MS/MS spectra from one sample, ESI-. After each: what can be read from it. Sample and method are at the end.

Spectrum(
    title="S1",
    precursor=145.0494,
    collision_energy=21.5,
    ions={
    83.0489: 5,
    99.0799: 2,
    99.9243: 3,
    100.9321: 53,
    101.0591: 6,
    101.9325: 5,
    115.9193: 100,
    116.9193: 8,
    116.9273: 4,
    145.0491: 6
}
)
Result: Reads as inorganic or metal-containing ion. The spectrum may be mixed. Retention 22.3 min.

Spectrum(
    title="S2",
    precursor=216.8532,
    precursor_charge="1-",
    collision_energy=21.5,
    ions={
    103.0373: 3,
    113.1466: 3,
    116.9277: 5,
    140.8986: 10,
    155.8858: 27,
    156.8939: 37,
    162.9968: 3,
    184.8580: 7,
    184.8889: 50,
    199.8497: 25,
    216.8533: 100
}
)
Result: Reads as inorganic or metal-containing ion. The spectrum may be mixed. Retention 22.3 min.

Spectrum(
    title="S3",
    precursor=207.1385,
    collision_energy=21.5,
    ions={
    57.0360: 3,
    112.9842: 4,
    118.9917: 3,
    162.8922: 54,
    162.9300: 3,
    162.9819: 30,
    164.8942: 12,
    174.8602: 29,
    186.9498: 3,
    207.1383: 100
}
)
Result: Composition C13H19O2-; not identified further. May be an in-source fragment. The spectrum may be mixed. Retention 22.3 min.

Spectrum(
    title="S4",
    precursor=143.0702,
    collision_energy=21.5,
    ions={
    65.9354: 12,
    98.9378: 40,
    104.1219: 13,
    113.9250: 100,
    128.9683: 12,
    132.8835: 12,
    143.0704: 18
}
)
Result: Reads as inorganic or metal-containing ion. This scan alone may not settle the call. The spectrum may be mixed. Retention 22.3 min.

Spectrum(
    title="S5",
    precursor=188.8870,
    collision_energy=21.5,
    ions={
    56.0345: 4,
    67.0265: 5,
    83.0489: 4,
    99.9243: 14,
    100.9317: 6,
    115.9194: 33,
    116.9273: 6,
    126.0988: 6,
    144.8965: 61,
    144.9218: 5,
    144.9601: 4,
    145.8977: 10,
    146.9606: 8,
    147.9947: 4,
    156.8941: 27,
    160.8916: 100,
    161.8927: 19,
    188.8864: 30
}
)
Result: Reads as inorganic or metal-containing ion. Retention 22.3 min.

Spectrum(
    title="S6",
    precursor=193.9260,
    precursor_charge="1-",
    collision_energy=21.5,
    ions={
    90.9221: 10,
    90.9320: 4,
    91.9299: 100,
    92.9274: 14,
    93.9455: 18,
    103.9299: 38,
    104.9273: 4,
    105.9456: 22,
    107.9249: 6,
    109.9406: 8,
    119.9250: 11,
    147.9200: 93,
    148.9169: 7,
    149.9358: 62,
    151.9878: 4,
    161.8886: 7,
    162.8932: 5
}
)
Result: Reads as inorganic or metal-containing ion. Retention 22.3 min.

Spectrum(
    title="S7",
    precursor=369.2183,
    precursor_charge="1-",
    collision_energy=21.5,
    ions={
    120.1592: 6,
    147.1428: 6,
    205.0292: 6,
    233.1656: (76, "C14H21N2O-"),
    247.7396: 6,
    256.8004: 7,
    295.1819: (100, "C19H23N2O- loss of C3H6O2")
}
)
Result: Ion formula probably C22H29N2O3-. This scan alone may not settle the call. Retention 22.3 min.

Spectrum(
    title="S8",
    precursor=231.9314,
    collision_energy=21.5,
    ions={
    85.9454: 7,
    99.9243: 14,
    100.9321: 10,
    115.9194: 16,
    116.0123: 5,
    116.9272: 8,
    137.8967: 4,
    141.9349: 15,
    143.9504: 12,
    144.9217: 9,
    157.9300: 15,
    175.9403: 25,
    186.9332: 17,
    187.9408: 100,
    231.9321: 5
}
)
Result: Reads as inorganic or metal-containing ion. Retention 22.3 min.

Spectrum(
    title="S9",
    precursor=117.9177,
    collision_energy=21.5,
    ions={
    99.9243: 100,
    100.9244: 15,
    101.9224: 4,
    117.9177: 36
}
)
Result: Reads as inorganic or metal-containing ion. This scan alone may not settle the call. The spectrum may be mixed. Retention 22.3 min.

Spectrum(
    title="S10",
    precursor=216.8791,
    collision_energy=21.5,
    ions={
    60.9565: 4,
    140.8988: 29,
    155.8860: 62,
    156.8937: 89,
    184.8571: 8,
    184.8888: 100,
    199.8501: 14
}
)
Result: Reads as inorganic or metal-containing ion. Retention 22.3 min.

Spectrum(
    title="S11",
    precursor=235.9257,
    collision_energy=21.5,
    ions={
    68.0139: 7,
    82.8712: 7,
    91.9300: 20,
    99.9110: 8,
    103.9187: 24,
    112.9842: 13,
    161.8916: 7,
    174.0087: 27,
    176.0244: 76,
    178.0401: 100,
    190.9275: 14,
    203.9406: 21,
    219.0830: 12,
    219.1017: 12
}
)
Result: Reads as inorganic or metal-containing ion. This scan alone may not settle the call. Retention 22.3 min.

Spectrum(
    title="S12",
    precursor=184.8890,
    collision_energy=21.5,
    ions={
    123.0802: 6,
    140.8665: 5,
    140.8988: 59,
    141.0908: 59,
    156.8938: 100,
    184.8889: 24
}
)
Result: Precursor loses CO to 156.8938, CO2 to 140.8988. No formula scored well. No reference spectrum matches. The spectrum may be mixed. Retention 22.3 min.

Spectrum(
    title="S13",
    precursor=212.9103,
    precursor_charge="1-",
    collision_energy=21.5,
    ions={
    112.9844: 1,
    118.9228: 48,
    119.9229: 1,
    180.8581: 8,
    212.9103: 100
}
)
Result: Reads as inorganic or metal-containing ion. Retention 22.3 min.

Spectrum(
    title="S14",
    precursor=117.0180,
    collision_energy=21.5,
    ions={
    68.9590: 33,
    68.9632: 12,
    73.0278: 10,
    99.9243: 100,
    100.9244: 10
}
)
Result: Reads as inorganic or metal-containing ion. The spectrum may be mixed. Retention 22.3 min.

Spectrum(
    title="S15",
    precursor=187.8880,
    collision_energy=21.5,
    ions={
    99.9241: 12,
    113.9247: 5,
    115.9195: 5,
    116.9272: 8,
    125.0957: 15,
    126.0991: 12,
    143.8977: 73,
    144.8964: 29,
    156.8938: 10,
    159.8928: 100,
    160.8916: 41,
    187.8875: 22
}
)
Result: Reads as inorganic or metal-containing ion. Retention 22.3 min.

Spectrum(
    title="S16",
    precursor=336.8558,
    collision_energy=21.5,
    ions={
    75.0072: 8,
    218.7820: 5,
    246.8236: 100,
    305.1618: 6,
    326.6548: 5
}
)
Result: Reads as inorganic or metal-containing ion. Retention 22.4 min.

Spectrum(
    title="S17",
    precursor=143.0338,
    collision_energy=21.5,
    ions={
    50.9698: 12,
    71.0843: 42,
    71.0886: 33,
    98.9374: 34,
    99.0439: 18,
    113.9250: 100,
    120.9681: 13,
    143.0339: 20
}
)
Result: Reads as inorganic or metal-containing ion. This scan alone may not settle the call. The spectrum may be mixed. Retention 22.4 min.

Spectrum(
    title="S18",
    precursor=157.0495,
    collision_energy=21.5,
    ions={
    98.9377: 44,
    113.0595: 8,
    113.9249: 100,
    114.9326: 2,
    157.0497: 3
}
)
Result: Reads as inorganic or metal-containing ion. The spectrum may be mixed. Retention 22.4 min.

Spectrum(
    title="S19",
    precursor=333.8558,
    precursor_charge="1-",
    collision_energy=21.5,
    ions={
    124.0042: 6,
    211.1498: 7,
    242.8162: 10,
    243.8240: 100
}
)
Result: Reads as inorganic or metal-containing ion. This scan alone may not settle the call. Retention 22.4 min.

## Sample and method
Source: Solanum lycopersicum
Mass spectrometer: Thermo Q Exactive Plus Orbitrap
Preparation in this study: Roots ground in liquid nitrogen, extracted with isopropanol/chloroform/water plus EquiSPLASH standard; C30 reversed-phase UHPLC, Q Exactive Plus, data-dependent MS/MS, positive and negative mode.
Method: C30 reversed phase, negative mode
Material: roots
Extract: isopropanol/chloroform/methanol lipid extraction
Treatment: hypoxia (48 h waterlogging)
Strain: Moneymaker
Dataset: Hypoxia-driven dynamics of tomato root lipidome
